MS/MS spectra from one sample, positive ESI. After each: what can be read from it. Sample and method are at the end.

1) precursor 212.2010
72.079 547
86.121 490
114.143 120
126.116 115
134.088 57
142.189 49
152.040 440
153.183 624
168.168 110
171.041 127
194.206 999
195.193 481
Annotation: Best ion formula, uncertain: C13H26NO+. Much of the strong signal is not assigned to this ion. RT = 4600 s

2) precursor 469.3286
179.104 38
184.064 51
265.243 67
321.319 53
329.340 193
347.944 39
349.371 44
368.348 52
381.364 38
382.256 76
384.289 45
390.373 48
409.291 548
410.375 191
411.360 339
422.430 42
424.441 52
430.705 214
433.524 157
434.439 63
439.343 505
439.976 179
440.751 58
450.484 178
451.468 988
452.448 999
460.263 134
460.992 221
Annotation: Best ion formula, uncertain: C28H46NaO4+. This scan alone may not settle the call. Much of the strong signal is not assigned to this ion. RT = 4603 s

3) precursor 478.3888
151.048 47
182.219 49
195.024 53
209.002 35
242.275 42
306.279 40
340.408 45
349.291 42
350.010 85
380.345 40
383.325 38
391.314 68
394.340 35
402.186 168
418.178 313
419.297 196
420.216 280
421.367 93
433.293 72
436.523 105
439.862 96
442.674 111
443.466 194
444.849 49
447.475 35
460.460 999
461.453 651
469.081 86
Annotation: Best ion formula, uncertain: C29H52NO4+. This scan alone may not settle the call. Much of the strong signal is not assigned to this ion. RT = 4608 s

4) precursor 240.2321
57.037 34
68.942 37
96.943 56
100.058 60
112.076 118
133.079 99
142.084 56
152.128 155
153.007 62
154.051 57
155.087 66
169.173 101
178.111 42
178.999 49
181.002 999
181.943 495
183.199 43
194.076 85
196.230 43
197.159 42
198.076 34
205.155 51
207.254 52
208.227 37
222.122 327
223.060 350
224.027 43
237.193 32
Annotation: Best ion formula, uncertain: C15H30NO+. Much of the strong signal is not assigned to this ion. RT = 4612 s

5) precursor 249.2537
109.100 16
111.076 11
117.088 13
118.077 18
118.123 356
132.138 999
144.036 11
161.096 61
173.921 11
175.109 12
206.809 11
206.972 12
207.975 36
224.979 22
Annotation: Fragments with one fitting formula: 132.138 C7H18NO+, 118.123 C6H16NO+. RT = 4614 s

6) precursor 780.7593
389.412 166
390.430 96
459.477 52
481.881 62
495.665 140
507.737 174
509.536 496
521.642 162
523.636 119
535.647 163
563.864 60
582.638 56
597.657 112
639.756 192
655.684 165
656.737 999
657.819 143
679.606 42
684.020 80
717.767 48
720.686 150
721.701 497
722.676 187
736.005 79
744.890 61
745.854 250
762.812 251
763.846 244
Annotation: Best ion formula, uncertain: C53H98NO2+. RT = 4619 s

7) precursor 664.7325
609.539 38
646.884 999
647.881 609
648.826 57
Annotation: Reads as inorganic or metal-containing ion. This scan alone may not settle the call. Confidence 0.78. RT = 4627 s

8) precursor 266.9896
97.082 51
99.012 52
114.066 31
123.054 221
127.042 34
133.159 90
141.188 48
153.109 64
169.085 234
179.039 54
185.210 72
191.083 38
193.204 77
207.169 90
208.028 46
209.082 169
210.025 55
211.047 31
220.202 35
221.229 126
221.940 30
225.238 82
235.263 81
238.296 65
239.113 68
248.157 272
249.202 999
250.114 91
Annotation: Reads as inorganic or metal-containing ion. This scan alone may not settle the call. Confidence 0.78. RT = 4636 s

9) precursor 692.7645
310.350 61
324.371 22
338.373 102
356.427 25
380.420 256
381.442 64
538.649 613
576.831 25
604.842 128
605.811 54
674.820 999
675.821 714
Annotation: Reads as inorganic or metal-containing ion. Confidence 0.80. RT = 4637 s

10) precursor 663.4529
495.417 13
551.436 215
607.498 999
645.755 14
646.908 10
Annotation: The ion is C42H64O4P+. This scan alone may not settle the call. Much of the strong signal is not assigned to this ion. RT = 4638 s

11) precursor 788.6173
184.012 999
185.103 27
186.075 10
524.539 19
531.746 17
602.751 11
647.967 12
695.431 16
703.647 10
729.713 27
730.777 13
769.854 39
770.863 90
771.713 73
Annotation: Best ion formula, uncertain: C44H87NO8P+. This scan alone may not settle the call. RT = 4640 s

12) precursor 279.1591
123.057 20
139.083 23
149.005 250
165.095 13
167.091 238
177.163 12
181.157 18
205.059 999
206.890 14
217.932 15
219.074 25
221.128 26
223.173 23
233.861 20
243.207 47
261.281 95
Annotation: The ion is C16H23O4+. This scan alone may not settle the call. Much of the strong signal is not assigned to this ion. RT = 4644 s

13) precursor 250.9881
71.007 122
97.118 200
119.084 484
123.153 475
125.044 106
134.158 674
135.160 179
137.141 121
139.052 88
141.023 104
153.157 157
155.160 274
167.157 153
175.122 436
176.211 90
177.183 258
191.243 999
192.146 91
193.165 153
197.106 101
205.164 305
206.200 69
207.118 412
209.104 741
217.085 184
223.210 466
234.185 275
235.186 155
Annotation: Reads as inorganic or metal-containing ion. This scan alone may not settle the call. Confidence 0.78. RT = 4647 s

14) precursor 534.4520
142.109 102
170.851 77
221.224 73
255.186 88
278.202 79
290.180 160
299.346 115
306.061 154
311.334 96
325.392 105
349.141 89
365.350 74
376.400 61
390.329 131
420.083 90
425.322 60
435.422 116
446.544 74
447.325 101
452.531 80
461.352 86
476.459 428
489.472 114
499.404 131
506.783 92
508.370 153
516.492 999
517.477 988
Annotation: Best ion formula, uncertain: C33H60NO4+. This scan alone may not settle the call. RT = 4651 s

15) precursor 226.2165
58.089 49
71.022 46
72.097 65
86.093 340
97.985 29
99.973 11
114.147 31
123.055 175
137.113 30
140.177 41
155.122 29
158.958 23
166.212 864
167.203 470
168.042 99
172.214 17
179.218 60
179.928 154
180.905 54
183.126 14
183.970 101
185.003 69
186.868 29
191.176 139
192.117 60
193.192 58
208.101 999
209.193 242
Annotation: Best ion formula, uncertain: C14H28NO+. Much of the strong signal is not assigned to this ion. RT = 4652 s

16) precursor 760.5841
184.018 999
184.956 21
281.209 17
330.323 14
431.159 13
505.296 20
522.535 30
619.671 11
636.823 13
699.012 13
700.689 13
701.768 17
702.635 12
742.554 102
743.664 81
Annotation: The ion is C42H83NO8P+. This scan alone may not settle the call. Much of the strong signal is not assigned to this ion. RT = 4653 s

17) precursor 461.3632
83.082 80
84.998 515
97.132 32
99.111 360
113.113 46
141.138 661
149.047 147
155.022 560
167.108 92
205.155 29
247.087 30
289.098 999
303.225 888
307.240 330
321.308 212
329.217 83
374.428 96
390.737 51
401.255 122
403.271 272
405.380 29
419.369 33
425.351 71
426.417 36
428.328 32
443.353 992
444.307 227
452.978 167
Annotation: The ion is C29H49O4+. This scan alone may not settle the call. Much of the strong signal is not assigned to this ion. RT = 4655 s

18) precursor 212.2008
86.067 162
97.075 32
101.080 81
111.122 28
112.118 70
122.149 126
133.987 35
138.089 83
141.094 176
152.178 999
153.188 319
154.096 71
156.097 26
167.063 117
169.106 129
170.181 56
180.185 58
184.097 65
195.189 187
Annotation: Best ion formula, uncertain: C13H26NO+. Much of the strong signal is not assigned to this ion. RT = 4662 s

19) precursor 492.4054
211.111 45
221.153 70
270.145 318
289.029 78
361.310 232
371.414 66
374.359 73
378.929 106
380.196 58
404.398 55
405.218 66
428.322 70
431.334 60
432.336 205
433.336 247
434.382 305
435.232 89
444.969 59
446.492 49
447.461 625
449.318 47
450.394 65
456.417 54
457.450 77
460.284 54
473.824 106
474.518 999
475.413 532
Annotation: Best ion formula, uncertain: C30H54NO4+. This scan alone may not settle the call. Much of the strong signal is not assigned to this ion. RT = 4665 s

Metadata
Source: Homo sapiens
Acquired on: LTQ Orbitrap Velos
Sample: method: lipidomics LC-MS/MS, positive mode, HSS T3, LTQ Orbitrap Velos; treatment: icMERS-CoV infection; material: primary lung fibroblasts; time: 0 h
Dataset: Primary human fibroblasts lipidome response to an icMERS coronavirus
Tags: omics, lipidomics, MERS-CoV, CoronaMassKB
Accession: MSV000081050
